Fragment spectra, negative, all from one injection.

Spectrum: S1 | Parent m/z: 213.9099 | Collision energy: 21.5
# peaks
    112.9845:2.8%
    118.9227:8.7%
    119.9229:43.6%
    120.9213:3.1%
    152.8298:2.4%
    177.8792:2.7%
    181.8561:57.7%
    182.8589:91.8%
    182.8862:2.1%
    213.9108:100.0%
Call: Likely inorganic or metal-containing ion. RT = 29.6 min

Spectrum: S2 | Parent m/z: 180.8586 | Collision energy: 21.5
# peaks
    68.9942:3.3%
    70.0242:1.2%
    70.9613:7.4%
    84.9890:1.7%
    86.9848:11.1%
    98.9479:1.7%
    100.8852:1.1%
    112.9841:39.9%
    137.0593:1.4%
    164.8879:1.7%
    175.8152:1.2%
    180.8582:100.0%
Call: Likely inorganic or metal-containing ion. The spectrum may be mixed. RT = 29.6 min

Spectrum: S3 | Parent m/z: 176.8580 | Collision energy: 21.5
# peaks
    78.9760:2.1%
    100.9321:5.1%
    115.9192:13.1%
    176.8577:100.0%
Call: Likely inorganic or metal-containing ion. This scan alone may not settle the call. RT = 29.6 min

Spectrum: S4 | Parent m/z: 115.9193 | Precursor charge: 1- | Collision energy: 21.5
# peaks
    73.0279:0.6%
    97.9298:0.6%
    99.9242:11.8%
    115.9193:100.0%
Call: Likely inorganic or metal-containing ion. This scan alone may not settle the call. RT = 29.6 min

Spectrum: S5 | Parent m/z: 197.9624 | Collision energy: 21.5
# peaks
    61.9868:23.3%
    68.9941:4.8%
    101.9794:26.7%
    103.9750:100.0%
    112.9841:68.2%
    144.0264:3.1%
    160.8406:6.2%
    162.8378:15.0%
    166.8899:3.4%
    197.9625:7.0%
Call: Likely inorganic or metal-containing ion. RT = 29.6 min

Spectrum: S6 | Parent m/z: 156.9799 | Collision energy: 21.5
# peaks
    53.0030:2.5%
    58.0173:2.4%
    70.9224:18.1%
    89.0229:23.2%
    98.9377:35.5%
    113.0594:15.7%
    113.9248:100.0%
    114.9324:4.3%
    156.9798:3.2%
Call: Likely inorganic or metal-containing ion. RT = 29.6 min

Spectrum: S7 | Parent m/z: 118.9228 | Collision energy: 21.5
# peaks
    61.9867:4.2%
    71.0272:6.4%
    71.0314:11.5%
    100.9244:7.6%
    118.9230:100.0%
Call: Likely inorganic or metal-containing ion. This scan alone may not settle the call. The spectrum may be mixed. RT = 29.6 min

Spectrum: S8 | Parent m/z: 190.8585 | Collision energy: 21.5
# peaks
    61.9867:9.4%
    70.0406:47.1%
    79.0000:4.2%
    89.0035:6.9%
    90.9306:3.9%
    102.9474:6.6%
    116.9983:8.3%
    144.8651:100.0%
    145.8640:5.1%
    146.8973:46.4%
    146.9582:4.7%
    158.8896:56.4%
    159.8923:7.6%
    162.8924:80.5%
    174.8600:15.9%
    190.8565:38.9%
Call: Likely inorganic or metal-containing ion. The spectrum may be mixed. RT = 29.6 min

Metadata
Sample origin: Solanum lycopersicum
Instrument: Thermo Q Exactive Plus Orbitrap
Preparation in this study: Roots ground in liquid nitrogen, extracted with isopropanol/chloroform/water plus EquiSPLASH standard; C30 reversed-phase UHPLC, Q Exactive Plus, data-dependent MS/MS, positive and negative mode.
Strain: Moneymaker
Extract: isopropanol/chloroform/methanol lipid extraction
Material: roots
Treatment: hypoxia (48 h waterlogging)
Method: C30 reversed phase, negative mode
Title: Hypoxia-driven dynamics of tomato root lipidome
